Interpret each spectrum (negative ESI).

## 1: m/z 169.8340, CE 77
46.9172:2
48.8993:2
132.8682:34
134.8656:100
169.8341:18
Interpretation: Reads as inorganic or metal-containing ion. It comes off at 1119 s.

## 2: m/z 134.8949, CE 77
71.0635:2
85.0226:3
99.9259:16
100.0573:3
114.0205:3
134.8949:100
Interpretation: Reads as inorganic or metal-containing ion. A better scan would help confirm this. The spectrum may be mixed. It comes off at 1119 s.

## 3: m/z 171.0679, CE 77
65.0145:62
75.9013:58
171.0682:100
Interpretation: Likely formula C9H8N4 ([M-H]-, ion C9H7N4-). A better scan would help confirm this. The spectrum may be mixed. It comes off at 1119 s.
Annotated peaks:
  m/z 171.0682 C9H7N4- (precursor)
  m/z 65.0145 C3HN2-

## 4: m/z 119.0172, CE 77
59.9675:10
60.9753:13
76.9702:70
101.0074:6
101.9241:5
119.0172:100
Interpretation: Best ion formula, uncertain: C4H7O2S-. Class: Sulfonyls. It comes off at 1119 s.
Annotated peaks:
  m/z 119.0172 C4H7O2S- (precursor)
  m/z 101.0074 C4H5OS- (loss of H2O)
  m/z 76.9702 CHO2S- (loss of C3H6)
  m/z 60.9753 CHOS- (loss of C3H6O)

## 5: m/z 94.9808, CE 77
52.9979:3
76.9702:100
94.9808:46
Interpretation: Likely formula CH4O3S ([M-H]-, ion CH3O3S-). A better scan would help confirm this. It comes off at 1119 s.
Candidates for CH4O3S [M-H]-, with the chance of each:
  Methanesulfonic acid, CS(=O)(=O)O: 0.29
  C=S(=O)(O)O: 0.05
  hydroxymethanesulfinic acid, O=S(O)CO: 0.03
  something else: 0.63
Annotated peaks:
  m/z 94.9808 CH3O3S- (precursor)
  m/z 76.9702 CHO2S- (loss of H2O)

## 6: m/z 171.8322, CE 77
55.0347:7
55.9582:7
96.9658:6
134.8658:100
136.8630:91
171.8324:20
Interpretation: Reads as inorganic or metal-containing ion. A better scan would help confirm this. It comes off at 1120 s.

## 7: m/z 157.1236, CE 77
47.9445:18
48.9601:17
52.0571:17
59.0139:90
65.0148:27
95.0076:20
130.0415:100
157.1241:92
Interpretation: Likely formula C9H18O2 ([M-H]-, ion C9H17O2-). The spectrum may be mixed. It comes off at 1120 s.

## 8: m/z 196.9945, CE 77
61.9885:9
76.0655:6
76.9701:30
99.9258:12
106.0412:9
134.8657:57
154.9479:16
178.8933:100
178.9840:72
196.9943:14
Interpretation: Reads as inorganic or metal-containing ion. The spectrum may be mixed. It comes off at 1120 s.

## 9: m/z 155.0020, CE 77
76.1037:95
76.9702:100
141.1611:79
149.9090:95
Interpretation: Best ion formula, uncertain: C3H7O5S-. It comes off at 1121 s.

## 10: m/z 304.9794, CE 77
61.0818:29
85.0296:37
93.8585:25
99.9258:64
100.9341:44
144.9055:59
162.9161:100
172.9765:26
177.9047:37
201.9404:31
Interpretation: Reads as inorganic or metal-containing ion. It comes off at 1121 s.

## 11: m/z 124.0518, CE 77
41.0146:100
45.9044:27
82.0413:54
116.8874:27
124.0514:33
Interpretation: Likely formula C5H7N3O ([M-H]-, ion C5H6N3O-). The spectrum may be mixed. It comes off at 1121 s.
Annotated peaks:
  m/z 124.0514 C5H6N3O- (precursor)
  m/z 82.0413 C3H4N3- (loss of C2H2O)

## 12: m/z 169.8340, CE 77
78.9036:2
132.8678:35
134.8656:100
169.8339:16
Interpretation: Reads as inorganic or metal-containing ion. A better scan would help confirm this. It comes off at 1122 s.

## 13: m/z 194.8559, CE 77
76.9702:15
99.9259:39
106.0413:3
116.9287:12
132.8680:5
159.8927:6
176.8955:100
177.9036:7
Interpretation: Reads as inorganic or metal-containing ion. The spectrum may be mixed. It comes off at 1122 s.

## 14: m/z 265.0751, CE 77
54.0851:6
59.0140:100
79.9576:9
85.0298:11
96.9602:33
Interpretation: The ion is C10H17O6S-. A better scan would help confirm this. It comes off at 1122 s.
Annotated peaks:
  m/z 96.9602 HO4S-
  m/z 85.0298 C4H5O2-
  m/z 59.0140 C2H3O2-

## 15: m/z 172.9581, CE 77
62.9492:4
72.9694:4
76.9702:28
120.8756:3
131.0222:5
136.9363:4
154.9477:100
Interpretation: Best ion formula, uncertain: C2H5O5S2-. A better scan would help confirm this. It comes off at 1122 s.
Annotated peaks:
  m/z 154.9477 C2H3O4S2- (loss of H2O)
  m/z 76.9702 CHO2S- (loss of CH4O3S)

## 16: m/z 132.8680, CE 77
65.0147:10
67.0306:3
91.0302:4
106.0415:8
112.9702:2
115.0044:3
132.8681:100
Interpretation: No confident match or formula. It comes off at 1123 s.

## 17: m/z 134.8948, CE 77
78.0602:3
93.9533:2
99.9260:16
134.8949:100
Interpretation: Reads as inorganic or metal-containing ion. A better scan would help confirm this. The spectrum may be mixed. It comes off at 1123 s.

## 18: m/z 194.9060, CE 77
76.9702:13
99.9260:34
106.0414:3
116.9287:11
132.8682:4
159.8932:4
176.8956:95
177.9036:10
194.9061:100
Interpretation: Reads as inorganic or metal-containing ion. It comes off at 1123 s.

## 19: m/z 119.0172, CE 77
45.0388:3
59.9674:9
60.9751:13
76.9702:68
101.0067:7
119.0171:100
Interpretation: Neutral losses: H2O to 101.0067, C3H6 to 76.9702. It comes off at 1123 s.

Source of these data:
Mass spectrometer: Thermo Orbitrap Exploris 240
Run type: pooled QC
Run details: material: Bacterial cells
Data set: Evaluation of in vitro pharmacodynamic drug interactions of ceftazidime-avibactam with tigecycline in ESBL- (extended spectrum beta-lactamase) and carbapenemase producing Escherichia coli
